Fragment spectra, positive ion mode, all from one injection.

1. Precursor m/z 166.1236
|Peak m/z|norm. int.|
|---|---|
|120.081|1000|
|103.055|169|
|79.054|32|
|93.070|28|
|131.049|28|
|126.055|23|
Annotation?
No confident formula. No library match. The spectrum may be mixed. Retention time: 405 s. Collision energy 40.

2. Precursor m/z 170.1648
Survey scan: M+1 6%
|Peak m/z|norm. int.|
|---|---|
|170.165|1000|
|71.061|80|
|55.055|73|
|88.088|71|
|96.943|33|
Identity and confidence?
Likely formula C9H19N3 ([M+H]+, ion C9H20N3+). Retention time: 637 s. Collision energy 40.
Assigned peaks: 55.055 C4H7+; 71.061 C3H7N2+ loss of C6H13N; 88.088 C3H10N3+ loss of C6H10; 170.165 C9H20N3+ (precursor)
Structure candidates for C9H19N3 [M+H]+, most likely first: (2-pentyl-3,4-dihydro-2H-pyrrol-5-yl)hydrazine, CCCCCC1CCC(NN)=N1 (0.12); other (0.88)

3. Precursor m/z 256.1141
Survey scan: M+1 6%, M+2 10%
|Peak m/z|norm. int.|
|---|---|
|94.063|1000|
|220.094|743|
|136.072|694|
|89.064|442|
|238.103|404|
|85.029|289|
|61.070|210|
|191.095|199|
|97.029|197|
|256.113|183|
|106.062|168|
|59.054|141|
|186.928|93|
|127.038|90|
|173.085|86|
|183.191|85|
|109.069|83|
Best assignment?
Precursor loses 2 H2O to 220.094, C6H10O5 to 94.063. No confident formula. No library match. Retention time: 610 s. Collision energy 40.

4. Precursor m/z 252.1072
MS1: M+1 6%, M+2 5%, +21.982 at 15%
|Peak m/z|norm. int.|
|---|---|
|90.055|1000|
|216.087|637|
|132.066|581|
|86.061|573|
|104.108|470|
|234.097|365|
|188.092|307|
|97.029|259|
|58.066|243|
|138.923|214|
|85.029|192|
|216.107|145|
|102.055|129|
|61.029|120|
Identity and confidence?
Tentatively CC(NC(C=O)C(O)C(O)C(O)CO)C(=O)O (C9H17NO7, [M+H]+). Retention time: 610 s. Collision energy 40.
Assigned peaks: 58.066 C3H8N+; 61.029 C2H5O2+; 85.029 C4H5O2+; 86.061 C4H8NO+; 90.055 C3H8NO2+; 97.029 C5H5O2+; 102.055 C4H8NO2+; 104.108 C5H14NO+; 132.066 C5H10NO3+; 188.092 C8H14NO4+ loss of CH2O2 + H2O; 216.087 C9H14NO5+ loss of 2 H2O; 234.097 C9H16NO6+ loss of H2O
Structure candidates for C9H17NO7 [M+H]+, most likely first: CC(NC(C=O)C(O)C(O)C(O)CO)C(=O)O (0.53); N-(1-deoxy-fructopyranos-1-yl)-alanine betaine, CC(NCC1(O)OCC(O)C(O)C1O)C(=O)O (0.14); N-(1-Deoxy-1-fructosyl)alanine, CC(NCC1(O)OC(CO)C(O)C1O)C(=O)O (0.09); other (0.24)

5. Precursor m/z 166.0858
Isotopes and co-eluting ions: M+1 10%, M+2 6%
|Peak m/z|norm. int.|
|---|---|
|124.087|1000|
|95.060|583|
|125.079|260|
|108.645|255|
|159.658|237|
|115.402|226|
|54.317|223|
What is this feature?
Ion formula C9H12NO2+; adduct and structure open. Some main peaks are unassigned, so the spectrum may be mixed. Retention time: 423 s. Collision energy 40.

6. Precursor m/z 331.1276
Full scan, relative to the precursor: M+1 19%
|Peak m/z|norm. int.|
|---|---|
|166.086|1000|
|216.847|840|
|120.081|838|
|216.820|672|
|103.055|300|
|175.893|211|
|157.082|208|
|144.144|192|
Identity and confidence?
No confident formula. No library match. Retention time: 403 s. Collision energy 40.

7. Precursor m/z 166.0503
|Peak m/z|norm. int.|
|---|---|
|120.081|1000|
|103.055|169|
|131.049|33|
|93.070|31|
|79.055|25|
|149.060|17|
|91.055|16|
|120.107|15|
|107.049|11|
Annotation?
No confident formula. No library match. The spectrum may be mixed. Retention time: 399 s. Collision energy 40.

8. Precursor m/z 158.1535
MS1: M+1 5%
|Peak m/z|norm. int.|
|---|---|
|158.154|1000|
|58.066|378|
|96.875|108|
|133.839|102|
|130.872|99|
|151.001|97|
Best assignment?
Ion formula probably C9H20NO+. Retention time: 653 s. Collision energy 40.

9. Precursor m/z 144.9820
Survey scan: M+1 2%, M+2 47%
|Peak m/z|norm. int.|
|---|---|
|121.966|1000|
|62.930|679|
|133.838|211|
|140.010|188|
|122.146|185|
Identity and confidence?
Likely inorganic or metal-containing ion. Retention time: 587 s. Collision energy 40.

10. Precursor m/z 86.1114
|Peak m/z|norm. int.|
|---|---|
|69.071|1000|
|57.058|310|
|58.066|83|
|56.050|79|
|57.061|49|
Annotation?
No confident formula. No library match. The spectrum may be mixed. Retention time: 465 s. Collision energy 40.

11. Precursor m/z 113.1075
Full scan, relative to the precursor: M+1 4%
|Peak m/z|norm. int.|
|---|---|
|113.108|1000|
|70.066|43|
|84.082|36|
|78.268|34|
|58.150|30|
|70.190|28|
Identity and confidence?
Likely formula C6H12N2 ([M+H]+, ion C6H13N2+). Retention time: 636 s. Collision energy 40.

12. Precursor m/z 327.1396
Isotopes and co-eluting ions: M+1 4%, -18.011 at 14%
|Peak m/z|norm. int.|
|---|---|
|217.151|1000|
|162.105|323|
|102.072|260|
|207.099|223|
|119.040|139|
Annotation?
Candidate ion formulas, none certain: C12H27N2O4S2+ (83% of fragment height). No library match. Retention time: 646 s. Collision energy 40.

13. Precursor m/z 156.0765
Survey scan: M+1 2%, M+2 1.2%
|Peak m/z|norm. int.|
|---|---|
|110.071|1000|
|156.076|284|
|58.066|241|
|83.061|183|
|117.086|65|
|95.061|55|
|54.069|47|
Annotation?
[M+H]+ of C6H9N3O2; probably histidine, NC(Cc1c[nH]cn1)C(=O)O or a near isomer. Likely class: Carboxylic acids and derivatives. Retention time: 578 s. Collision energy 40.
Assigned peaks: 58.066 C3H8N+ loss of C3H2N2O2; 83.061 C4H7N2+ loss of C2H3NO2; 95.061 C5H7N2+ loss of CH3NO2; 110.071 C5H8N3+ loss of CH2O2; 156.076 C6H10N3O2+ (precursor)
Structure candidates for C6H9N3O2 [M+H]+, most likely first: histidine, NC(Cc1c[nH]cn1)C(=O)O (0.44); other (0.56)

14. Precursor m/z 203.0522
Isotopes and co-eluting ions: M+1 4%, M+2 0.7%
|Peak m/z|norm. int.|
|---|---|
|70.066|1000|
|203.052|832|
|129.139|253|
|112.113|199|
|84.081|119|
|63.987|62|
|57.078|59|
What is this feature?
No confident formula. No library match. Retention time: 586 s. Collision energy 40.

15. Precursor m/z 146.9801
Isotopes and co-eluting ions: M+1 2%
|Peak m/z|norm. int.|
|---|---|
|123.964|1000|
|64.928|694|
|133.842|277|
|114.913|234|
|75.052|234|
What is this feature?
Likely inorganic or metal-containing ion. Retention time: 311 s. Collision energy 40.

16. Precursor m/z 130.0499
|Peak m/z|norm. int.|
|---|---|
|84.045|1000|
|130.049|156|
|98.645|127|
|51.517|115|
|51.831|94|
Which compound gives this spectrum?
Ion formula C5H8NO3+; adduct and structure open. A better scan would help confirm this. Retention time: 448 s. Collision energy 40.
Assigned peaks: 84.045 C4H6NO+ loss of CH2O2; 130.049 C5H8NO3+ (precursor)
Structure candidates, most likely first: Pyroglutamic acid, O=C1CCC(C(=O)O)N1 as [M+H]+ (0.22); glutamic acid, NC(CCC(=O)O)C(=O)O as [M+H-H2O]+ (0.06); 4-hydroxy-2,3-dihydro-1H-pyrrole-2-carboxylic acid, O=C(O)C1CC(O)=CN1 as [M+H]+ (0.05); 3,4-dihydro-2H-1,4-oxazine-3-carboxylic acid, O=C(O)C1COC=CN1 as [M+H]+ (0.04); other (0.63)

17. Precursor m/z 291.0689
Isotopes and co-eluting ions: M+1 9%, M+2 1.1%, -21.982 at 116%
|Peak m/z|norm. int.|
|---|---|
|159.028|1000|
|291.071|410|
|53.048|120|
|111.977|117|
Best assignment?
Ion formula probably C10H12N4NaO5+. Retention time: 454 s. Collision energy 40.
Assigned peaks: 159.028 C5H4N4NaO+; 291.071 C10H12N4NaO5+ (precursor)
Structure candidates for C10H12N4O5 [M+Na]+, most likely first: Inosine, O=c1nc[nH]c2c1ncn2C1OC(CO)C(O)C1O (0.38); other (0.62)

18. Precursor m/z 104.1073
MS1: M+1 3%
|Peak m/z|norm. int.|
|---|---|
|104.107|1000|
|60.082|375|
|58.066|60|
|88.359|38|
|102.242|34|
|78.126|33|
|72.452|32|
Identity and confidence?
Ion formula probably C5H14NO+. Retention time: 629 s. Collision energy 40.
Assigned peaks: 58.066 C3H8N+ loss of C2H6O; 60.082 C3H10N+ loss of C2H4O; 104.107 C5H14NO+ (precursor)

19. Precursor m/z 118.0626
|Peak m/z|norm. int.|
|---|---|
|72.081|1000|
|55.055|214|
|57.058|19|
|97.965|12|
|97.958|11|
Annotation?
No confident formula. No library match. The spectrum may be mixed. Retention time: 528 s. Collision energy 40.

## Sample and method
MS platform: Thermo Q Exactive Orbitrap
Preparation in this study: DMEM plus 10% FBS, with or without 0.2 mM hydrogen peroxide for 30 min, frozen, extracted with methanol plus amino acid internal standards, dried, reconstituted. ZIC-pHILIC column, Q Exactive Orbitrap.
This injection: run type: medium control; material: DMEM with 10% fetal bovine serum; chromatography: HILIC; SeQuant ZIC-pHILIC 5um polymer, 150x2.1mm; group: DON
Study: Identifying a tryptophan derivative in hydrogen peroxide-treated cell culture medium
